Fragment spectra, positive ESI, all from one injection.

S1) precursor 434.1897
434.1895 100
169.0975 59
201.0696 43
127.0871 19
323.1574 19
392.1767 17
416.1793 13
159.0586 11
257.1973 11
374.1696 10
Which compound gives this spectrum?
Ion C17H32N5O4S2+, likely [M+H]+ of C17H31N5O4S2; structure open. Class: Carboxylic acids and derivatives. Retention 0.4 min.
Annotated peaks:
127.0871 C6H11N2O+
159.0586 C6H11N2OS+
169.0975 C8H13N2O2+
257.1973 C12H25N4O2+ (loss of C5H7NO2S2)
323.1574 C12H27N4O2S2+ (loss of C5H5NO2)
374.1696 C15H28N5O2S2+ (loss of C2H4O2)
392.1767 C15H30N5O3S2+ (loss of C2H2O)
416.1793 C17H30N5O3S2+ (loss of H2O)
434.1895 C17H32N5O4S2+ precursor

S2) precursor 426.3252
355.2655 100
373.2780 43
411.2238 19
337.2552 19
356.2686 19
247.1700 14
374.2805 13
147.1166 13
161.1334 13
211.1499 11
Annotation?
[M+NH4]+ of C24H40O5; probably cholic acid, CC(CCC(=O)O)C1CCC2C3C(O)CC4CC(O)CCC4(C)C3CC(O)C12C or a near isomer. Class: Steroids and steroid derivatives. This scan alone may not settle the call. Retention 4.8 min.
Candidates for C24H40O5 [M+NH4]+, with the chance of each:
CC(CCC(=O)O)C1C(O)CC2C3C(O)CC4CCCCC4(C)C3CC(O)C21C 4%
cholic acid, CC(CCC(=O)O)C1CCC2C3C(O)CC4CC(O)CCC4(C)C3CC(O)C12C 4%
CC(CCC(=O)O)C1CC(O)C2C3CCC4CC(O)CCC4(C)C3C(O)CC12C 3%
other 89%
Annotated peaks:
147.1166 C11H15+
161.1334 C12H17+
211.1499 C16H19+
337.2552 C24H33O+ (loss of H11NO4)
355.2655 C24H35O2+ (loss of H9NO3)

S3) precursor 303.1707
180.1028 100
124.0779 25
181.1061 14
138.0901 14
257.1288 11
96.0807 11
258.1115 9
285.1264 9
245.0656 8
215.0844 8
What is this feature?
Tentative composition C17H23N2O3+. Retention 3.5 min.
Annotated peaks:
96.0807 C6H10N+
180.1028 C10H14NO2+ (loss of C7H9NO)
257.1288 C15H17N2O2+ (loss of C2H6O)
258.1115 C15H16NO3+ (loss of C2H7N)

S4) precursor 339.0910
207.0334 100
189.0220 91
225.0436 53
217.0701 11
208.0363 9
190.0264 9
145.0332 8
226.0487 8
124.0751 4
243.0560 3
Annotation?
Reads as siloxane background ion. Retention 3.9 min.

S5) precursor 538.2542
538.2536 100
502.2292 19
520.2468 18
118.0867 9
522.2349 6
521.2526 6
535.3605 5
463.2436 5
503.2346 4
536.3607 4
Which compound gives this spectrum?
Tentative composition C30H34F2N3O4+. This scan alone may not settle the call. Retention 5.0 min.
Candidates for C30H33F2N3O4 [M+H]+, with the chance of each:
CC(C)(O)c1ccc(CN2CCC(c3ccc4ncc(C5CCC(=O)NC5=O)cc4c3F)C(C)(O)C2)cc1F 17%
Cc1cccc(C(F)F)c1Oc1ccc(C(C)(C)O)cc1-c1cn(C)c(=O)c2[nH]c(C(=O)NC(C)(C)C)cc12 4%
other 79%
Annotated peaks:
118.0867 C5H12NO2+
502.2292 C30H30F2N3O2+ (loss of 2 H2O)
538.2536 C30H34F2N3O4+ precursor

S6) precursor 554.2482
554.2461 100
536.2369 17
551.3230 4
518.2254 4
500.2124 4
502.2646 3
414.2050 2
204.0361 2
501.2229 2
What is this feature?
Losses from the precursor: H2O to 536.2369, 2 H2O to 518.2254. No formula scored well. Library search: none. Retention 4.5 min.

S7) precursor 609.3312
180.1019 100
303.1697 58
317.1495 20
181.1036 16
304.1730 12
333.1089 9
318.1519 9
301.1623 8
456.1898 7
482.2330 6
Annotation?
Ion C33H45N4O7+, likely [M+H]+ of C33H44N4O7; structure open. Retention 4.3 min.
Candidates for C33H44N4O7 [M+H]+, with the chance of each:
CCC1=C(C)C(Cc2[nH]c(Cc3[nH]c(CC4NC(=O)C(C)=C4CCO)c(C)c3CCC(=O)O)c(CCC(=O)O)c2C)NC1=O 30%
CC=C1C(=O)NC(Cc2[nH]c(Cc3[nH]c(=CC4NC(=O)C(C)C4CC)c(=CO)c3CCC(=O)O)c(CCC(=O)O)c2C)C1C 4%
CCC1C(=O)NC(Cc2[nH]c(Cc3[nH]c(C=C4NC(=O)C(C)C4CC)c(C)c3CCC(=O)O)c(CCC(=O)O)c2C)C1=CO 4%
other 62%
Annotated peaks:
180.1019 C10H14NO2+
303.1697 C17H23N2O3+
317.1495 C17H21N2O4+
333.1089 C16H17N2O6+

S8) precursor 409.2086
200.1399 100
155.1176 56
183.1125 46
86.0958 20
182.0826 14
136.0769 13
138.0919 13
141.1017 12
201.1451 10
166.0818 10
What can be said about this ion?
[M+H]+ of C19H28N4O6; a weak lead is Asn-Leu-Tyr, CC(C)CC(NC(=O)C(N)CC(N)=O)C(=O)NC(Cc1ccc(O)cc1)C(=O)O or something close to it. Class: Polypeptides. Retention 2.4 min.
Candidates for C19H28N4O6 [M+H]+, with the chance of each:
Asn-Leu-Tyr, CC(C)CC(NC(=O)C(N)CC(N)=O)C(=O)NC(Cc1ccc(O)cc1)C(=O)O 42%
Asn-Ile-Tyr, CCC(C)C(NC(=O)C(N)CC(N)=O)C(=O)NC(Cc1ccc(O)cc1)C(=O)O 10%
other 48%
Annotated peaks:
86.0958 C5H12N+
136.0769 C8H10NO+
138.0919 C8H12NO+
141.1017 C7H13N2O+
155.1176 C8H15N2O+
166.0818 C4H12N3O4+
182.0826 C9H12NO3+
183.1125 C9H15N2O2+
200.1399 C9H18N3O2+

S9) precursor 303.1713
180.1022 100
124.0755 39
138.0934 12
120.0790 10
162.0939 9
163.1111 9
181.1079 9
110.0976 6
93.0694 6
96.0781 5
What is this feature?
Tentative composition C17H23N2O3+. Retention 3.5 min.
Annotated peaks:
93.0694 C7H9+
110.0976 C7H12N+ (loss of C10H11NO3)
124.0755 C7H10NO+ (loss of C10H13NO2)
163.1111 C11H15O+ (loss of C6H8N2O2)
180.1022 C10H14NO2+ (loss of C7H9NO)

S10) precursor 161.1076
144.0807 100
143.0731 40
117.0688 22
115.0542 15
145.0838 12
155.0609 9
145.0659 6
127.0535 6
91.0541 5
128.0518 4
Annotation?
Likely Tryptamine, NCCc1c[nH]c2ccccc12 (C10H12N2, [M+H]+). Class: Indoles and derivatives. Retention 1.1 min.
Candidates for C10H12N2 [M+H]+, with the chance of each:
Tryptamine, NCCc1c[nH]c2ccccc12 83%
other 17%
Annotated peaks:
91.0541 C7H7+ (loss of C3H6N2)
115.0542 C9H7+ (loss of CH6N2)
117.0688 C9H9+ (loss of CH4N2)
144.0807 C10H10N+ (loss of NH3)

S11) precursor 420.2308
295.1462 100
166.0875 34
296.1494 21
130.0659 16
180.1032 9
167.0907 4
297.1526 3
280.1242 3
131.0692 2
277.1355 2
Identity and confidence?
Tentative composition C25H30N3O3+. Retention 5.0 min.
Annotated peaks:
130.0659 C9H8N+
166.0875 C9H12NO2+
180.1032 C10H14NO2+
295.1462 C18H19N2O2+ (loss of C7H11NO)

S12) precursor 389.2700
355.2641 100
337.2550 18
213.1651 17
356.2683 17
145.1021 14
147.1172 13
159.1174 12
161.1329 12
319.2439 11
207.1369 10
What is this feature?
The ion is C24H37O4+. Retention 4.5 min.

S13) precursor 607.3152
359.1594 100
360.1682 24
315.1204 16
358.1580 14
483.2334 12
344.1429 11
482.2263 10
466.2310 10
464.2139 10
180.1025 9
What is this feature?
Ion C33H43N4O7+, likely [M+H]+ of C33H42N4O7; structure open. Class: Tetrapyrroles and derivatives. Retention 3.9 min.
Annotated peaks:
180.1025 C10H14NO2+
315.1204 C13H19N2O7+
358.1580 C22H20N3O2+
466.2310 C26H32N3O5+ (loss of C7H11NO2)
482.2263 C26H32N3O6+ (loss of C7H11NO)

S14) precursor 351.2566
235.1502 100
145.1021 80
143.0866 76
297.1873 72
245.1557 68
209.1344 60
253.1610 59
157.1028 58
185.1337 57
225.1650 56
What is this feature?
The ion is C21H35O4+. This scan alone may not settle the call. Retention 4.8 min.

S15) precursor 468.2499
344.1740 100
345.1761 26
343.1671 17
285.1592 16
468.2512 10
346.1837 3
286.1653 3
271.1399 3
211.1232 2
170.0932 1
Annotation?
Tentative composition C26H34N3O5+. Possibly formed in the source. Retention 3.8 min.
Annotated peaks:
285.1592 C17H21N2O2+ (loss of C9H13NO3)
468.2512 C26H34N3O5+ precursor

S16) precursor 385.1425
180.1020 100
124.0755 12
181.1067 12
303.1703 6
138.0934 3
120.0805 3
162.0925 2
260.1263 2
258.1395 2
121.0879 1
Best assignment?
Formula candidates: C17H25N2O6S+ (score 0.15, explains 94%). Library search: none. Retention 3.6 min.

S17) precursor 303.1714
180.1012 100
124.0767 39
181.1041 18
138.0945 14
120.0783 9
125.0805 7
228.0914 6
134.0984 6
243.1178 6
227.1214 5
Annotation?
Tentative composition C17H23N2O3+. Retention 3.6 min.
Annotated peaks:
124.0767 C7H10NO+ (loss of C10H13NO2)
180.1012 C10H14NO2+ (loss of C7H9NO)

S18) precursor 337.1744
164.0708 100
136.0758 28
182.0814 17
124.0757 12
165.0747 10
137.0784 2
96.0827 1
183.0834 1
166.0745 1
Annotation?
Tentative composition C17H25N2O5+. Retention 3.5 min.
Annotated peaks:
124.0757 C7H10NO+
136.0758 C8H10NO+
164.0708 C9H10NO2+ (loss of C8H15NO3)
182.0814 C9H12NO3+ (loss of C8H13NO2)

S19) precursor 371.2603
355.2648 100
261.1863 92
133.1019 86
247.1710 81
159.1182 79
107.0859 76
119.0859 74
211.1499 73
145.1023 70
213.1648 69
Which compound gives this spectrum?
The ion is C24H35O3+. Class: Steroids and steroid derivatives. Possibly formed in the source. Retention 4.6 min.
Annotated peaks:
107.0859 C8H11+
119.0859 C9H11+
133.1019 C10H13+
145.1023 C11H13+
159.1182 C12H15+
211.1499 C16H19+ (loss of C8H16O3)
213.1648 C16H21+ (loss of C8H14O3)
247.1710 C16H23O2+ (loss of C8H12O)
261.1863 C17H25O2+ (loss of C7H10O)

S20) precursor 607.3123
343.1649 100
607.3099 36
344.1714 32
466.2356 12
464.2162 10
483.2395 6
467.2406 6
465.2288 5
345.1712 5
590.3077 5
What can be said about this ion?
Ion C33H43N4O7+, likely [M+H]+ of C33H42N4O7; structure open. Class: Tetrapyrroles and derivatives. This scan alone may not settle the call. Retention 3.7 min.
Annotated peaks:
343.1649 C19H23N2O4+
344.1714 C16H26NO7+
464.2162 C26H30N3O5+ (loss of C7H13NO2)
465.2288 C28H33O6+ (loss of C5H10N4O)
467.2406 C28H35O6+ (loss of C5H8N4O)
483.2395 C28H35O7+ (loss of C5H8N4)
607.3099 C33H43N4O7+ precursor

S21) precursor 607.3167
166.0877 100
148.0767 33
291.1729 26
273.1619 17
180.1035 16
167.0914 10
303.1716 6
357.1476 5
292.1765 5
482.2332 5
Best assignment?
Ion C33H43N4O7+, likely [M+H]+ of C33H42N4O7; structure open. Class: Tetrapyrroles and derivatives. Retention 4.7 min.
Annotated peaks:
148.0767 C9H10NO+
166.0877 C9H12NO2+
180.1035 C10H14NO2+
273.1619 C16H21N2O2+
303.1716 C17H23N2O3+

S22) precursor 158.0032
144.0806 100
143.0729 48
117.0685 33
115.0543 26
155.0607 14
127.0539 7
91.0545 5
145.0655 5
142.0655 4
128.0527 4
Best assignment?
No formula scored well. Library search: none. Retention 1.2 min.

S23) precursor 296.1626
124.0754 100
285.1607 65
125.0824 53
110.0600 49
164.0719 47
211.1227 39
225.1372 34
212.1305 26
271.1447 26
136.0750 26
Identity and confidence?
No formula scored well. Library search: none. Retention 4.0 min.

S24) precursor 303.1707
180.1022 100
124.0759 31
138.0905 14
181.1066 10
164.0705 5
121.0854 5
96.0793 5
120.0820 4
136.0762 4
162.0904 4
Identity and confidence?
Tentative composition C17H23N2O3+. Retention 3.4 min.
Annotated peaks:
120.0820 C8H10N+ (loss of C9H13NO3)
121.0854 C5H13O3+ (loss of C12H10N2)
124.0759 C7H10NO+ (loss of C10H13NO2)
138.0905 C8H12NO+ (loss of C9H11NO2)
164.0705 C9H10NO2+ (loss of C8H13NO)
180.1022 C10H14NO2+ (loss of C7H9NO)

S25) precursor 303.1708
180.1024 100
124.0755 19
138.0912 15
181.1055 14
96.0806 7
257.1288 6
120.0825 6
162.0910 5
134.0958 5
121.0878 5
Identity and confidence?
Tentative composition C17H23N2O3+. Retention 3.8 min.
Annotated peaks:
96.0806 C6H10N+
124.0755 C7H10NO+ (loss of C10H13NO2)
134.0958 C9H12N+ (loss of C8H11NO3)
138.0912 C8H12NO+ (loss of C9H11NO2)
162.0910 C10H12NO+ (loss of C7H11NO2)
180.1024 C10H14NO2+ (loss of C7H9NO)
257.1288 C15H17N2O2+ (loss of C2H6O)

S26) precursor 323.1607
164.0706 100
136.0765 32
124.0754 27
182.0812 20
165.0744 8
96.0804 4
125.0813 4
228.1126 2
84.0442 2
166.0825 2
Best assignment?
Tentative composition C16H23N2O5+. Retention 3.2 min.
Annotated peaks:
96.0804 C6H10N+
124.0754 C7H10NO+ (loss of C9H13NO4)
136.0765 C8H10NO+ (loss of C8H13NO4)
164.0706 C9H10NO2+ (loss of C7H13NO3)
182.0812 C9H12NO3+ (loss of C7H11NO2)

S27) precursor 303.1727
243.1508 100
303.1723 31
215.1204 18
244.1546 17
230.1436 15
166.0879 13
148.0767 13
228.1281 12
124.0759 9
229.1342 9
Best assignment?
[M+H]+ of C17H22N2O3; a weak lead is CCC1=C(C)C(=O)NC1=Cc1[nH]c(C)c(CCC(=O)O)c1C or something close to it. Class: Tetrapyrroles and derivatives. Retention 4.8 min.
Candidates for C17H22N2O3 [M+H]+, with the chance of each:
CCC1=C(C)C(=O)NC1=Cc1[nH]c(C)c(CCC(=O)O)c1C 20%
CCC1=C(CC)C(=Cc2[nH]cc(CCC(=O)O)c2C)NC1=O 4%
CCC1=C(C)C(=O)NC1=Cc1cc(C)c(CCCC(=O)O)[nH]1 3%
other 73%
Annotated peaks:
124.0759 C7H10NO+ (loss of C10H13NO2)
148.0767 C9H10NO+ (loss of C8H13NO2)
229.1342 C14H17N2O+ (loss of C3H6O2)
243.1508 C15H19N2O+ (loss of C2H4O2)
303.1723 C17H23N2O3+ precursor

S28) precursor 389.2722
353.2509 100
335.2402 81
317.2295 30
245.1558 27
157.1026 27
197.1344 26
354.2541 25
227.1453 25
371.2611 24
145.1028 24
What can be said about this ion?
The ion is C24H37O4+. Class: Steroids and steroid derivatives. This scan alone may not settle the call. Retention 4.9 min.
Annotated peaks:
157.1026 C12H13+
197.1344 C15H17+ (loss of C9H20O4)
227.1453 C16H19O+ (loss of C8H18O3)
245.1558 C16H21O2+ (loss of C8H16O2)
317.2295 C24H29+ (loss of H8O4)
335.2402 C24H31O+ (loss of 3 H2O)
353.2509 C24H33O2+ (loss of 2 H2O)
371.2611 C24H35O3+ (loss of H2O)

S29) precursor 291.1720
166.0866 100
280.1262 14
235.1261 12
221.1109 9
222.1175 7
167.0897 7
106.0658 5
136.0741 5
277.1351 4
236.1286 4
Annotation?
Small ions: 106.0658 C7H8N+. Formula candidates: C16H23N2O3+ (score 0.15, explains 45%). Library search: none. Retention 5.0 min.

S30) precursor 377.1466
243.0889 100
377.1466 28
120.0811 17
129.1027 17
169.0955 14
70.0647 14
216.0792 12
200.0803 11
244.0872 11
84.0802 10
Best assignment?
Likely Riboflavin, Cc1cc2nc3c(=O)[nH]c(=O)nc-3n(CC(O)C(O)C(O)CO)c2cc1C (C17H20N4O6, [M+H]+). Retention 2.8 min.
Candidates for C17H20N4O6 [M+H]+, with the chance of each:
Riboflavin, Cc1cc2nc3c(=O)[nH]c(=O)nc-3n(CC(O)C(O)C(O)CO)c2cc1C 79%
Cc1cc2nc(-c3nnco3)c(=O)n(CC(O)C(O)C(O)CO)c2cc1C 7%
Cc1cc2nc3[nH]c(=O)n(CC(O)C(O)C(O)CO)c(=O)c3nc2cc1C 4%
other 10%
Annotated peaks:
70.0647 C4H8N+
84.0802 C5H10N+
120.0811 C8H10N+
129.1027 C6H13N2O+
243.0889 C12H11N4O2+ (piece *n1c2nc(=O)[nH]c(=O)c-2nc2cc(C)c(C)cc21)
244.0872 C16H10N3+ (loss of CH11NO6)
377.1466 C17H21N4O6+ precursor

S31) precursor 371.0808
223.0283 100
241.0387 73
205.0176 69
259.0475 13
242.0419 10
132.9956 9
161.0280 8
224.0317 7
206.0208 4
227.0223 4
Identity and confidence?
Reads as metal adduct ion. This scan alone may not settle the call. Retention 2.5 min.

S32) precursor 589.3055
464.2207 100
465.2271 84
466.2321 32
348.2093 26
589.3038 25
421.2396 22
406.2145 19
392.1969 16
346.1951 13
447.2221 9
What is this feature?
Ion C33H41N4O6+, likely [M+H]+ of C33H40N4O6; structure open. Class: Tetrapyrroles and derivatives. Retention 4.6 min.
Candidates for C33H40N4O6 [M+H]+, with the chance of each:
CC=C1C(=CC2=NC(=Cc3[nH]c(CC4NC(=O)C(CC)=C4C)c(C)c3CCC(=O)O)C(CCC(=O)O)=C2C)NC(=O)C1C (in silico) 13%
other 87%
Annotated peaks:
346.1951 C15H28N3O6+
348.2093 C22H26N3O+
392.1969 C23H26N3O3+ (loss of C10H15NO3)
447.2221 C22H31N4O6+ (loss of C11H10)
465.2271 C28H33O6+ (loss of C5H8N4)
589.3038 C33H41N4O6+ precursor

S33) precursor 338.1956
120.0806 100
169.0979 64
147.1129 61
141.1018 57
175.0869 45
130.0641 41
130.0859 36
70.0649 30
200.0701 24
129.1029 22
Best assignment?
Ion C16H29NNaO5+, likely [M+Na]+ of C16H29NO5; structure open. This ion alone may not settle the call. Retention 2.7 min.
Annotated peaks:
70.0649 C4H8N+
120.0806 C8H10N+
130.0859 C6H12NO2+

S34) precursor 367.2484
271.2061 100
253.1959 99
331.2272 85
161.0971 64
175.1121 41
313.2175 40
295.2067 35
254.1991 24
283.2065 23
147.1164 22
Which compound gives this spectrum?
Tentatively Cortolone, CC12CCC(O)CC1CCC1C2C(=O)CC2(C)C1CCC2(O)C(O)CO (C21H34O5, [M+H]+). Class: Steroids and steroid derivatives. Retention 4.2 min.
Candidates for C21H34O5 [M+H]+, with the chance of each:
Cortolone, CC12CCC(O)CC1CCC1C2C(=O)CC2(C)C1CCC2(O)C(O)CO 55%
other 45%
Annotated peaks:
147.1164 C11H15+
161.0971 C11H13O+
175.1121 C12H15O+ (loss of C9H20O4)
253.1959 C19H25+ (loss of C2H10O5)
271.2061 C19H27O+ (loss of C2H8O4)
283.2065 C20H27O+ (loss of CH8O4)
295.2067 C21H27O+ (loss of H8O4)
313.2175 C21H29O2+ (loss of 3 H2O)
331.2272 C21H31O3+ (loss of 2 H2O)

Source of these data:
Source: Acinonyx jubatus
Acquired on: maXis
Health: healthy
Material: feces
Dataset: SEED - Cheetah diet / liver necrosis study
Tags: cheetah, liver, diet, food, fecal
